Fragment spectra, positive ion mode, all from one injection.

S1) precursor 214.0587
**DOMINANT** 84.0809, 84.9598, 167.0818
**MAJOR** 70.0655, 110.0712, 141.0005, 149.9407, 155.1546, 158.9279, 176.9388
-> Tentative composition C6H13KN3O3+. Another ion of the same compound would help confirm this. Some main peaks are unassigned, so the spectrum may be mixed. Retention 0.3 min.

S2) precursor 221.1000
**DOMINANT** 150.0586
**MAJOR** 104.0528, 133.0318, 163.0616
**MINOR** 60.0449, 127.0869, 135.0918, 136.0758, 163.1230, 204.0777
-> Fragments with one fitting formula: 127.0869 C6H11N2O+, 60.0449 C2H6NO+. Retention 0.5 min.

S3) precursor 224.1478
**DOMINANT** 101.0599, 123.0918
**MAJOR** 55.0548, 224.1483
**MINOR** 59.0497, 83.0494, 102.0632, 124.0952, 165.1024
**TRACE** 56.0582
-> Tentative composition C12H19N2O2+. What was isolated is the M+1 isotope of that ion. Retention 0.5 min.

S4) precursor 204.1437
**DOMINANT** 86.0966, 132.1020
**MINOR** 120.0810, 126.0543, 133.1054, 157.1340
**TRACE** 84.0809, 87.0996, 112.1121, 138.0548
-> Fragments with one fitting formula: 86.0966 C5H12N+. Possible markers: 86.0966 (leucine or isoleucine immonium). Retention 0.6 min.

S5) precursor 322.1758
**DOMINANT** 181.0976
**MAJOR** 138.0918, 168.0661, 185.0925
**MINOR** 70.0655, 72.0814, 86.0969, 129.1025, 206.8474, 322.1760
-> Ranked ion formulas (unconfirmed): C16H24N3O4+, score 0.90. The first would be C16H23N3O4 as [M+H]+. Assuming C16H24N3O4+: assigned ions: 185.0925 C8H13N2O3+, 181.0976 C9H13N2O2+, 168.0661 C8H10NO3+, 138.0918 C8H12NO+, 129.1025 C6H13N2O+, 86.0969 C5H12N+, 72.0814 C4H10N+, 70.0655 C4H8N+. Retention 2.2 min.

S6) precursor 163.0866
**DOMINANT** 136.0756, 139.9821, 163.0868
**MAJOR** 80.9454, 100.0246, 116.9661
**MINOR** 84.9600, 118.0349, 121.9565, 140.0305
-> Composition C9H11N2O+; not identified further. Another ion of the same compound would help confirm this. Some main peaks are unassigned, so the spectrum may be mixed. Retention 2.6 min.

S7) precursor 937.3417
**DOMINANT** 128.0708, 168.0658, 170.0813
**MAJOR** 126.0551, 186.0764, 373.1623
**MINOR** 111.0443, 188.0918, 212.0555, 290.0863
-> Fragments with one fitting formula: 168.0658 C8H10NO3+, 128.0708 C6H10NO2+, 126.0551 C6H8NO2+, 111.0443 C6H7O2+. Retention 2.9 min.

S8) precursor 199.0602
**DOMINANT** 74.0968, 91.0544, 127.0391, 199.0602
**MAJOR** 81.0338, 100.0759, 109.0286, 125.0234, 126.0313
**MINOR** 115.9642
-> Tentative composition C9H11O5+. Retention 3.3 min.
Fragment ions: 81.0338 = C5H5O+; 91.0544 = C7H7+; 109.0286 = C6H5O2+ (loss of C3H6O3); 125.0234 = C6H5O3+ (loss of C3H6O2); 126.0313 = C6H6O3+•; 127.0391 = C6H7O3+ (loss of C3H4O2); 199.0602 = C9H11O5+ precursor

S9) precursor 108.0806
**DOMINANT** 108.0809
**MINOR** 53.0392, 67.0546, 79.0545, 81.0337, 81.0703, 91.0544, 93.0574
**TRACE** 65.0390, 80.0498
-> Composition C7H10N+; not identified further. Retention 3.4 min.
Fragment ions: 53.0392 = C4H5+ (loss of C3H5N); 65.0390 = C5H5+ (loss of C2H5N); 67.0546 = C5H7+ (loss of C2H3N); 79.0545 = C6H7+ (loss of CH3N); 80.0498 = C5H6N+ (loss of C2H4); 81.0703 = C6H9+ (loss of HCN); 91.0544 = C7H7+ (loss of NH3); 93.0574 = C6H7N+•; 108.0809 = C7H10N+ precursor

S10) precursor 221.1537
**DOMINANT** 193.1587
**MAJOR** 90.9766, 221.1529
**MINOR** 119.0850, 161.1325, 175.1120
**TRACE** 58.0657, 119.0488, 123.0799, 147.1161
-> Tentative composition C14H21O2+. Retention 3.8 min.
Fragment ions: 119.0488 = C8H7O+; 119.0850 = C9H11+; 123.0799 = C8H11O+ (loss of C6H10O); 147.1161 = C11H15+ (loss of C3H6O2); 161.1325 = C12H17+ (loss of C2H4O2); 175.1120 = C12H15O+ (loss of C2H6O); 193.1587 = C13H21O+ (loss of CO); 221.1529 = C14H21O2+ precursor

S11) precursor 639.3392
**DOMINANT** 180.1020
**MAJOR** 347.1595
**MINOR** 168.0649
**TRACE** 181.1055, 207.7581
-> Likely formula C34H46N4O8 ([M+H]+, ion C34H47N4O8+). Retention 4.5 min.
Fragment ions: 168.0649 = C8H10NO3+; 180.1020 = C10H14NO2+; 347.1595 = C18H23N2O5+

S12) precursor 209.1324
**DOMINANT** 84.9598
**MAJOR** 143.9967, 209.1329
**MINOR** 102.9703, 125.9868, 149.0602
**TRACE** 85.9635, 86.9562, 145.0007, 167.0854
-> Reads as calcium adduct ion (CaC10H21N2+). Retention 4.5 min.

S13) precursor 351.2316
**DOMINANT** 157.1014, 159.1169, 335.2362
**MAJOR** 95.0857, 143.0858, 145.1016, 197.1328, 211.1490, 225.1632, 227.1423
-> Tentative composition C24H31O2+. May be an in-source fragment. Retention 4.5 min.
Fragment ions: 95.0857 = C7H11+; 143.0858 = C11H11+; 145.1016 = C11H13+; 157.1014 = C12H13+; 159.1169 = C12H15+; 197.1328 = C15H17+; 211.1490 = C16H19+; 225.1632 = C17H21+; 227.1423 = C16H19O+

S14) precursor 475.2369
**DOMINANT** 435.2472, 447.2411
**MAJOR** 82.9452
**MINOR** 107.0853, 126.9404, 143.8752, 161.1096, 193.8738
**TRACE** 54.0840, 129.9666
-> Mass differences fit CO to 447.2411. Fragments with one fitting formula: 107.0853 C8H11+. Retention 5.3 min.

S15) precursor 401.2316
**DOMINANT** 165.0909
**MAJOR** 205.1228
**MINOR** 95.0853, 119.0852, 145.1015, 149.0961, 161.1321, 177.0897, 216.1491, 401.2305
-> Tentative composition C24H33O5+. Retention 5.5 min.
Fragment ions: 95.0853 = C7H11+; 119.0852 = C9H11+; 145.1015 = C11H13+; 149.0961 = C10H13O+; 161.1321 = C12H17+; 165.0909 = C10H13O2+; 205.1228 = C13H17O2+; 401.2305 = C24H33O5+ precursor

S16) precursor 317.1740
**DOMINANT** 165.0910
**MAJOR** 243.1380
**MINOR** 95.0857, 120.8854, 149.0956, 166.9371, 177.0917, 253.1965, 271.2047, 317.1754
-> Tentative composition C19H25O4+. Retention 5.5 min.
Fragment ions: 95.0857 = C7H11+; 149.0956 = C10H13O+; 165.0910 = C10H13O2+; 177.0917 = C11H13O2+; 243.1380 = C16H19O2+ (loss of C3H6O2); 317.1754 = C19H25O4+ precursor

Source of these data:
Species: Rattus norvegicus
Mass spectrometer: Q Exactive
Preparation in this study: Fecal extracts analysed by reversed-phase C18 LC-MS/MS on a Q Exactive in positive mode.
Sample metadata: material: feces; setting: normal light-dark cycle; treatment: control diet
Dataset: ONR Primary - Rat - fecal
MassIVE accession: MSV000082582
